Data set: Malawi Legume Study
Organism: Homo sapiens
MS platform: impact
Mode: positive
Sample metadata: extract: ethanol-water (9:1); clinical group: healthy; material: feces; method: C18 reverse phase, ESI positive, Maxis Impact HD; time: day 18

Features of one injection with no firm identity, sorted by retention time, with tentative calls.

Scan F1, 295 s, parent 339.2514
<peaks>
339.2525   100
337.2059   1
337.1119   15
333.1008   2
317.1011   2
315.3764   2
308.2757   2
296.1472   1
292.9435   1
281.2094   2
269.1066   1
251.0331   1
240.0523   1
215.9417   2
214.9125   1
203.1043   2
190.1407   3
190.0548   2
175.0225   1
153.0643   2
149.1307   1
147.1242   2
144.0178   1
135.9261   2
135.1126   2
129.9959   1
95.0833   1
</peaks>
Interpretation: Tentative composition C18H36NaO4+. This scan alone may not settle the call.

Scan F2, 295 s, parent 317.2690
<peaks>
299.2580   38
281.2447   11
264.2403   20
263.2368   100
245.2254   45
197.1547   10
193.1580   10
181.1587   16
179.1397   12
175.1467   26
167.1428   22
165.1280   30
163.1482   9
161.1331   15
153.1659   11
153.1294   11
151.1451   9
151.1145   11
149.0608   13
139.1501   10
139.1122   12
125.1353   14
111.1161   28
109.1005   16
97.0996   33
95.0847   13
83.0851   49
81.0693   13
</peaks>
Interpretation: [M+H]+ of C18H36O4; a weak lead is 9,10-Dihydroxystearic acid, CCCCCCCCC(O)C(O)CCCCCCCC(=O)O or something close to it.
Possible structures for C18H36O4 [M+H]+ (probability): 0.43 9,10-Dihydroxystearic acid, CCCCCCCCC(O)C(O)CCCCCCCC(=O)O | 0.07 9,18-dihydroxyoctadecanoic acid, O=C(O)CCCCCCCC(O)CCCCCCCCCO | 0.03 8,11-dihydroxyoctadecanoic acid, CCCCCCCC(O)CCC(O)CCCCCCC(=O)O | 0.47 none of these
Peak formulas, by exact mass: m/z 299.2580 C18H35O3+ (H2O lost) | m/z 263.2368 C18H31O+ (3 H2O lost) | m/z 245.2254 C18H29+ (H8O4 lost) | m/z 167.1428 C11H19O+ | m/z 165.1280 C11H17O+ | m/z 163.1482 C12H19+ | m/z 161.1331 C12H17+ | m/z 139.1122 C9H15O+ | m/z 111.1161 C8H15+ | m/z 109.1005 C8H13+ | m/z 95.0847 C7H11+ | m/z 83.0851 C6H11+ | m/z 81.0693 C6H9+

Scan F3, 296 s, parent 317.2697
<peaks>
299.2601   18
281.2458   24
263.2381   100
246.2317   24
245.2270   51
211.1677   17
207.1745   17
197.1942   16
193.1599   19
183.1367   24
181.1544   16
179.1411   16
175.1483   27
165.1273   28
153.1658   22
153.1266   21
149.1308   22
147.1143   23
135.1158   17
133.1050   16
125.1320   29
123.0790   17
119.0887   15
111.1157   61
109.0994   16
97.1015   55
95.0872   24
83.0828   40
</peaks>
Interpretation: The ion is C18H37O4+. This scan alone may not settle the call.

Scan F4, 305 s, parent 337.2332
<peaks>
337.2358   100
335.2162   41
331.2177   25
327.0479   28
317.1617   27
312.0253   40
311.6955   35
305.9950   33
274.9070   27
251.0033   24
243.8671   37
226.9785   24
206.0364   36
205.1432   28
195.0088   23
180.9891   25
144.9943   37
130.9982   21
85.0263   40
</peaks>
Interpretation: Tentative composition C18H34NaO4+. This ion alone may not settle the call.

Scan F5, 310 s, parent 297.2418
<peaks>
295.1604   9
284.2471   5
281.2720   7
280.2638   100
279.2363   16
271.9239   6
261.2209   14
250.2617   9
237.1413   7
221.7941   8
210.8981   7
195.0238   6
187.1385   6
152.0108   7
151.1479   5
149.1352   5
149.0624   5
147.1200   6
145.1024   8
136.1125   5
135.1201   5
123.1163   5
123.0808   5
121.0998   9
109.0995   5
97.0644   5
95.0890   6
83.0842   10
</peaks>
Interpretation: Tentative composition C18H33O3+. Much of the strong signal is not assigned to this ion.

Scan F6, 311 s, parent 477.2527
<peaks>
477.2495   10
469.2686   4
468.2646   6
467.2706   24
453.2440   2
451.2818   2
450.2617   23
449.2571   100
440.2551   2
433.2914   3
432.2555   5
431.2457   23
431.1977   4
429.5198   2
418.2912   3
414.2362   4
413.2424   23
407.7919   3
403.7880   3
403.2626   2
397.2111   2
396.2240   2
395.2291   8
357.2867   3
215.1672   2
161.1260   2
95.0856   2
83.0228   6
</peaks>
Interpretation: Precursor loses CO to 449.2571, CH2O2 to 431.2457. Candidate ion formulas, none certain: C24H37N4O4S+ (score 0.08, explains 50%). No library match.

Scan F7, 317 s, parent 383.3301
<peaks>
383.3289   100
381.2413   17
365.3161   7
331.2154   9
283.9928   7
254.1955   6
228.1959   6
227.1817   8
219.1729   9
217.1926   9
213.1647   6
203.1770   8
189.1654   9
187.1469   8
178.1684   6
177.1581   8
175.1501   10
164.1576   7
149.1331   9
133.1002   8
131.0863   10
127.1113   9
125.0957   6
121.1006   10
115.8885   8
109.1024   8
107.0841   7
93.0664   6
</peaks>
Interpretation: Tentative composition C27H43O+.

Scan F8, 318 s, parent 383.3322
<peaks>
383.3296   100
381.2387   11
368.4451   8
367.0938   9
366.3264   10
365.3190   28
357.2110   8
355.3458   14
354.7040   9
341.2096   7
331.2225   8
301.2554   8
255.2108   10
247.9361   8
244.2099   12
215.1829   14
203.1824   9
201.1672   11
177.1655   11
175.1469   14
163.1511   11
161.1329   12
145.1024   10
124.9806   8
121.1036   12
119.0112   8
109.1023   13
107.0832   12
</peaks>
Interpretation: The ion is C27H43O+.

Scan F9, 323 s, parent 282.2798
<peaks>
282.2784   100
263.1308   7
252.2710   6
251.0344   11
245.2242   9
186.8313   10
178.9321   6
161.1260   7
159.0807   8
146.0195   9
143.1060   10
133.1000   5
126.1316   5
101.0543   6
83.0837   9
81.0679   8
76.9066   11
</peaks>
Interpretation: Tentative composition C18H36NO+.

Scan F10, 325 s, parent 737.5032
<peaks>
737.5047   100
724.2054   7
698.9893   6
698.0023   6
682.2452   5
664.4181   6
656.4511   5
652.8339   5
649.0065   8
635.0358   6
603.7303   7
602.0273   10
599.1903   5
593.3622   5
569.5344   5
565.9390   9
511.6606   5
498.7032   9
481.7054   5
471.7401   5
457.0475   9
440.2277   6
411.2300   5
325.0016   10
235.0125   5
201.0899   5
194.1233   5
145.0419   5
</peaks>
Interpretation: The ion is C36H74NaO13+. This ion alone may not settle the call.

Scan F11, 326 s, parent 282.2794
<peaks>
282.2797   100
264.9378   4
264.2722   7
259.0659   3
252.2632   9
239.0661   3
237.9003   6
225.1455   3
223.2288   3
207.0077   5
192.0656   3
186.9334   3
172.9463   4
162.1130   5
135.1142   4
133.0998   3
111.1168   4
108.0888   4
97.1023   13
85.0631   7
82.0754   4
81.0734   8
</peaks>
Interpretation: Tentative composition C18H36NO+.

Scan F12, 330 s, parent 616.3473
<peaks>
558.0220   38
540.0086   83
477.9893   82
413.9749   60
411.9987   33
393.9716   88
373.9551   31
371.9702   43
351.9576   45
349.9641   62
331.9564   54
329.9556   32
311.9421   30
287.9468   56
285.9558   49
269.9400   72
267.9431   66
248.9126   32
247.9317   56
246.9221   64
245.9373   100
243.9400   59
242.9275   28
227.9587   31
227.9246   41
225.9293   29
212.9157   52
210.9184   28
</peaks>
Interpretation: Tentative composition C27H55NO12P+. This scan alone may not settle the call. Much of the strong signal is not assigned to this ion.

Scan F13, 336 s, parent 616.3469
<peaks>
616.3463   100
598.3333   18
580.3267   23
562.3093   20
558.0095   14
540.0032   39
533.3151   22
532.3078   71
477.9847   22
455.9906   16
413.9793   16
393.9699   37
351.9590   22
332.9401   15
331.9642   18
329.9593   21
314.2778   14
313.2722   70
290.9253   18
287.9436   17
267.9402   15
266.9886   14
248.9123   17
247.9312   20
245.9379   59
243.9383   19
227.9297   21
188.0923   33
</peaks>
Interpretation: The ion is C27H55NO12P+. This scan alone may not settle the call. Much of the strong signal is not assigned to this ion.

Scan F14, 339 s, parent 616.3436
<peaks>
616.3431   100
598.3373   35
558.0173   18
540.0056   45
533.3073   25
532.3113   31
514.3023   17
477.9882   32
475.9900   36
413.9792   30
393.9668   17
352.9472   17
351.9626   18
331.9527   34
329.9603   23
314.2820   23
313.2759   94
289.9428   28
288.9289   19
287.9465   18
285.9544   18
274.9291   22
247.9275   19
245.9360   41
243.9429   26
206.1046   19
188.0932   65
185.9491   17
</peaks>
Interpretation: Tentative composition C27H55NO12P+. This scan alone may not settle the call. Much of the strong signal is not assigned to this ion.

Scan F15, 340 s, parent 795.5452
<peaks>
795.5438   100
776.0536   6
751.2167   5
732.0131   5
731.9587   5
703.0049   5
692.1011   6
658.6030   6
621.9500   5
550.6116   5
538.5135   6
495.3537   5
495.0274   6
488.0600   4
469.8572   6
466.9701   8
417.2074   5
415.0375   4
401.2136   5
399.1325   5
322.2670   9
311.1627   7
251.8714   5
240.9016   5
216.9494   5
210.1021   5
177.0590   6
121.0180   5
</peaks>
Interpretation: Tentative composition C39H80NaO14+. This ion alone may not settle the call.

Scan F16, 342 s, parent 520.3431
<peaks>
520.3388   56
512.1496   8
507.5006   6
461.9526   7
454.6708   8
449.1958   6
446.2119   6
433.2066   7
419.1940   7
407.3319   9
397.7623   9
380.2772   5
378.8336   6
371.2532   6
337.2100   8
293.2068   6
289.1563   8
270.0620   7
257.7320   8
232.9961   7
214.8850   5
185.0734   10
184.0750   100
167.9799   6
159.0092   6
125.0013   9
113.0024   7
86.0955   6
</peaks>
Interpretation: Tentative composition C26H51NO7P+.
Peak formulas, by exact mass: m/z 520.3388 C26H51NO7P+ precursor | m/z 380.2772 C22H38NO4+ | m/z 371.2532 C17H40O6P+ | m/z 289.1563 C14H26O4P+ | m/z 184.0750 C12H10NO+ | m/z 86.0955 C5H12N+

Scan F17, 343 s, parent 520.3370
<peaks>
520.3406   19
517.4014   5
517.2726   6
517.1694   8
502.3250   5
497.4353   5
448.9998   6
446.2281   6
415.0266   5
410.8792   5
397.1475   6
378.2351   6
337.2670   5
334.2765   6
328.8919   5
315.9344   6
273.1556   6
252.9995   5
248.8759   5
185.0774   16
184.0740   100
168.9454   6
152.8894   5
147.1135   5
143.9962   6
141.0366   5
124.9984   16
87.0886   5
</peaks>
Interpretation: Ion C26H51NO7P+, likely [M+H]+ of C26H50NO7P; structure open. This scan alone may not settle the call.
Peak formulas, by exact mass: m/z 520.3406 C26H51NO7P+ precursor | m/z 184.0740 C5H15NO4P+

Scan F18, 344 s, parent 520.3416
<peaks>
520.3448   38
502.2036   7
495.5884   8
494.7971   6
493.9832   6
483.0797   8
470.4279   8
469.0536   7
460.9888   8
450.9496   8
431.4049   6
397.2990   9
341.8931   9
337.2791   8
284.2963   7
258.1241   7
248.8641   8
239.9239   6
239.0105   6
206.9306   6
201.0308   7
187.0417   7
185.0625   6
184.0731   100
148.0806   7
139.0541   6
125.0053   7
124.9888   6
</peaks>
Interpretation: A weak lead: LPC 18:2, C26H50NO7P, [M+H]+.
Peak formulas, by exact mass: m/z 520.3448 C26H51NO7P+ precursor | m/z 258.1241 C12H21NO3P+ | m/z 201.0308 C8H10O4P+ | m/z 184.0731 C5H15NO4P+ | m/z 139.0541 C11H7+

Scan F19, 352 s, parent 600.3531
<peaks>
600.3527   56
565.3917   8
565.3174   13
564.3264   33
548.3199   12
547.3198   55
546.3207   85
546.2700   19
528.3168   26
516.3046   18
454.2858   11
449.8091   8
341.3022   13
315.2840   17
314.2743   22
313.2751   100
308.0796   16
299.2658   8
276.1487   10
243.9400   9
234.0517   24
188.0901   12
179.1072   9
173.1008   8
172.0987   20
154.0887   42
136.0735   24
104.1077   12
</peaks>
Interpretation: Precursor loses 3 H2O to 546.3207. Fragments with one fitting formula: 104.1077 C5H14NO+. No formula scored well. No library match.
